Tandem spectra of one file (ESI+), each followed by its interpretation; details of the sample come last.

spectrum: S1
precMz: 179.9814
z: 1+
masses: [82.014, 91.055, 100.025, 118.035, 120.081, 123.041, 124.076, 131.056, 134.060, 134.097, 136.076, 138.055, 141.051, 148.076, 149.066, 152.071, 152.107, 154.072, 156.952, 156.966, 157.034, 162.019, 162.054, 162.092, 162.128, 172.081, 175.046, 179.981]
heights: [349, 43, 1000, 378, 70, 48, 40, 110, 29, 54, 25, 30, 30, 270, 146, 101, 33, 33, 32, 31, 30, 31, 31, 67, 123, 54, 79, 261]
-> Neutral losses: SO3 to 100.025. Observed at 1.1 min.

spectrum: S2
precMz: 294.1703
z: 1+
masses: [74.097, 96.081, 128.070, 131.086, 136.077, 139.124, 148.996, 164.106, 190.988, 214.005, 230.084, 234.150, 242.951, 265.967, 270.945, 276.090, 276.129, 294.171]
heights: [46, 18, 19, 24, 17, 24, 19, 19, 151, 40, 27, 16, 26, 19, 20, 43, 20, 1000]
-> Tentative composition C16H24NO4+. This scan alone may not settle the call. Observed at 1.1 min.

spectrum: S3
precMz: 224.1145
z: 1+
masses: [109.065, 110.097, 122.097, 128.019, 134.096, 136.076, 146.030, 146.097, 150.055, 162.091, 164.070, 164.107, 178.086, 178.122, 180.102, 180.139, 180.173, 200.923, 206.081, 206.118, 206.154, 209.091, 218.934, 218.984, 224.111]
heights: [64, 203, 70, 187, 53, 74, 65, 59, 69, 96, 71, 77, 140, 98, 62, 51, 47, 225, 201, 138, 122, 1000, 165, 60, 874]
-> Tentative composition C9H14N5O2+. Observed at 1.1 min.
Possible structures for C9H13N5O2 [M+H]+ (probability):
- 8-(dimethylamino)-3,7-dimethylpurine-2,6-dione, CN(C)c1nc2c(c(=O)[nH]c(=O)n2C)n1C: 36%
- 8-(dimethylamino)-1,3-dimethyl-7H-purine-2,6-dione, CN(C)c1nc2c([nH]1)c(=O)n(C)c(=O)n2C: 4%
- not listed: 60%

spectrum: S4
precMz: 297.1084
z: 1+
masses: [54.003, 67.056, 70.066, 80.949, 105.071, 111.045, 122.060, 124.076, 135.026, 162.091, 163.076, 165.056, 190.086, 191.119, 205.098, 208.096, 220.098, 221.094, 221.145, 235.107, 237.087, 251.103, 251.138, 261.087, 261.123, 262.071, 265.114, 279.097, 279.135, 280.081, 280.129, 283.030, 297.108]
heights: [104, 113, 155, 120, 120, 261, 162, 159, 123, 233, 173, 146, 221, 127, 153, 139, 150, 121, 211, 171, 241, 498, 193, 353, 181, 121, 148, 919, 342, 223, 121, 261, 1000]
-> C13H17N2O6+; most likely C13H16N2O6 as [M+H]+. No structure assigned. Observed at 1.1 min.

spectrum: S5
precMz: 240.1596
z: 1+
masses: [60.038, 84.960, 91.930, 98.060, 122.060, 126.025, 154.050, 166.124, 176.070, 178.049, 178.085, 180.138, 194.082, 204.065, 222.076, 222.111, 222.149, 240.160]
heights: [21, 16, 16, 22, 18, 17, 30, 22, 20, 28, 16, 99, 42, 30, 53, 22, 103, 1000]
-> Composition C13H22NO3+; not identified further. Observed at 1.1 min.

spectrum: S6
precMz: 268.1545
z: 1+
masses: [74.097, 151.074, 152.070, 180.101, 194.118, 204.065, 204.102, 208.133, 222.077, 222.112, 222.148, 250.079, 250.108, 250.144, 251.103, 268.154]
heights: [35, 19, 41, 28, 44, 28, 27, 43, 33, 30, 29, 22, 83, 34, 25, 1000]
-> Composition C14H22NO4+; not identified further. This scan alone may not settle the call. Observed at 1.1 min.

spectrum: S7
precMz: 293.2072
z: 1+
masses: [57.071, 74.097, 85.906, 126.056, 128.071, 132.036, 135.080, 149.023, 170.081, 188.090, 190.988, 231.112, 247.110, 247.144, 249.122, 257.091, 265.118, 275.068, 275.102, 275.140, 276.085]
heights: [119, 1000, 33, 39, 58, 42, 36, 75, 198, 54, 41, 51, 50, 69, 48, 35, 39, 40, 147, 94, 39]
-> Tentative composition C13H29N2O5+. Another ion of the same compound would help confirm this. Observed at 1.1 min.

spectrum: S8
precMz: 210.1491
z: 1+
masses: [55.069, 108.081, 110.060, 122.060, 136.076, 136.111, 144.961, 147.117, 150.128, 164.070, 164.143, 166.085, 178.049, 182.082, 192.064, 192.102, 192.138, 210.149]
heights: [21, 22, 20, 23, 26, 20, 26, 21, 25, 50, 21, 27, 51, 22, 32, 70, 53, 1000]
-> C12H20NO2+; most likely C12H19NO2 as [M+H]+. No structure assigned. Observed at 1.1 min.

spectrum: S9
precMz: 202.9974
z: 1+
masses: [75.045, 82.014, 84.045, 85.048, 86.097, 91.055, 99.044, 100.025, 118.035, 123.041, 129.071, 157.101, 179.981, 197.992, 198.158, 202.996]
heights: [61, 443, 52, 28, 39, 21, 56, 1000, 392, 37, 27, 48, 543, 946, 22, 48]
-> Reads as magnesium adduct ion (MgC4H7N2O4S+). Observed at 1.1 min.

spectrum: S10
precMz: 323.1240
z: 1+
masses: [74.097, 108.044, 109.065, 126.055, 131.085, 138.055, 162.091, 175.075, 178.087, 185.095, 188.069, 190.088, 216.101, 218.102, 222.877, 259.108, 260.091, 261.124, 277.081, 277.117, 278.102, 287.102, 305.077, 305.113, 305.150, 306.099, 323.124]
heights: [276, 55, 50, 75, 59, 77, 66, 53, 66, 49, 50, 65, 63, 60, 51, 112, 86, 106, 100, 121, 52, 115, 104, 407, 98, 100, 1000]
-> Composition C15H19N2O6+; not identified further. This scan alone may not settle the call. Observed at 1.1 min.

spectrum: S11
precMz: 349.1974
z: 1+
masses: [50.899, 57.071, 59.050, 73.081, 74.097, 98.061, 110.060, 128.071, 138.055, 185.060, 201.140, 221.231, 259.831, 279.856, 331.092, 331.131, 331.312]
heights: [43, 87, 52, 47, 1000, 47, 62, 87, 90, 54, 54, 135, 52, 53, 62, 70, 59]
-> Formula candidates: C15H29N2O7+ (51% of fragment height). Low-mass fragments fit 138.055 C7H8NO2+, 128.071 C6H10NO2+, 110.060 C6H8NO+, 74.097 C4H12N+, 57.071 C4H9+. Observed at 1.2 min.

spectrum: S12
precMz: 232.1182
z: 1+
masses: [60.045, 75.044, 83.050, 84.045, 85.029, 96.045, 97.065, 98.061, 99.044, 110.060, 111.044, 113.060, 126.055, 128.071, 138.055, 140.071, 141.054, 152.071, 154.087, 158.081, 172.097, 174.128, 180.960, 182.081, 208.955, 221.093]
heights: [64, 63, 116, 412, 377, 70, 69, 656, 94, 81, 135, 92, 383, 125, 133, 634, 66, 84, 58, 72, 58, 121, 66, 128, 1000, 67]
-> Tentative composition C10H18NO5+. Observed at 1.2 min.

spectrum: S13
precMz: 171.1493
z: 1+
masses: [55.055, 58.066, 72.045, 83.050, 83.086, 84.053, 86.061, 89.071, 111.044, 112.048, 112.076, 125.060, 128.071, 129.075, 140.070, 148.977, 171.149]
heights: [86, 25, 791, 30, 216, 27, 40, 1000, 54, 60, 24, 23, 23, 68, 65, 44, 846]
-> C9H19N2O+; most likely C9H18N2O as [M+H]+. No structure assigned. Observed at 1.2 min.
Possible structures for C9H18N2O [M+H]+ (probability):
- 3-Cyclohexyl-1,1-dimethylurea, CN(C)C(=O)NC1CCCCC1: 14%
- not listed: 86%

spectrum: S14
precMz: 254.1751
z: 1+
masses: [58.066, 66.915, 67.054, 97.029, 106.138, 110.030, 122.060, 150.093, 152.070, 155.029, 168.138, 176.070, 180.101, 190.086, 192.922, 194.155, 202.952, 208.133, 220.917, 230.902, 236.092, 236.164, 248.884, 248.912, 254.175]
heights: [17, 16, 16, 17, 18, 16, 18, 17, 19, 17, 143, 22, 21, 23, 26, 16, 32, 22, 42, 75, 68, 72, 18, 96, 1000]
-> Tentative composition C14H24NO3+. This scan alone may not settle the call. Observed at 1.2 min.

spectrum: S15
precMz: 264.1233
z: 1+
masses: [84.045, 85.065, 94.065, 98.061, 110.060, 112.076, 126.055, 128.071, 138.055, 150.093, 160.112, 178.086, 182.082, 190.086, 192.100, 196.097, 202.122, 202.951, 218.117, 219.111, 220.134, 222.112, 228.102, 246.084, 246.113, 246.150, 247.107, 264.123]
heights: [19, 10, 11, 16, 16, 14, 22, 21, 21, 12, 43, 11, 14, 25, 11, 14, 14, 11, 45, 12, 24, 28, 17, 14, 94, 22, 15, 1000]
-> C14H18NO4+; most likely C14H17NO4 as [M+H]+. No structure assigned. Observed at 1.2 min.

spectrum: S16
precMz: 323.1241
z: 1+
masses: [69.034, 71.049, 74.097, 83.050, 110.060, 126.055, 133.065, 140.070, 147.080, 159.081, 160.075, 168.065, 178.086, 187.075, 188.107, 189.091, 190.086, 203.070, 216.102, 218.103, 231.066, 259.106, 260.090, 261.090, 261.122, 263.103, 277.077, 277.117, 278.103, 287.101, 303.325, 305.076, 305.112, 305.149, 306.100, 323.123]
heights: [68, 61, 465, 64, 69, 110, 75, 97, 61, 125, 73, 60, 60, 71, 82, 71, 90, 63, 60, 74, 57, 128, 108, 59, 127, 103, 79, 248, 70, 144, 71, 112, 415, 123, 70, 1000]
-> Composition C15H19N2O6+; not identified further. This scan alone may not settle the call. Observed at 1.2 min.

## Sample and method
Source given for the study: environmental samples
MS platform: Q Exactive HF
Preparation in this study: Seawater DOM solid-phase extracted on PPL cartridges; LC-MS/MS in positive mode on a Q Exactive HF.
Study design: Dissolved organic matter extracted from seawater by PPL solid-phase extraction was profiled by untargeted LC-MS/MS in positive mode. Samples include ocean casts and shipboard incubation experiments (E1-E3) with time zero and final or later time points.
Material: seawater dissolved organic matter
Method: LC-MS/MS positive mode, Q Exactive HF
Setting: incubation experiment E2
Extract: PPL solid-phase extraction
Dataset: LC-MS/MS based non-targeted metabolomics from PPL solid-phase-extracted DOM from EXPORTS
Tags: DOM, LC-MS/MS
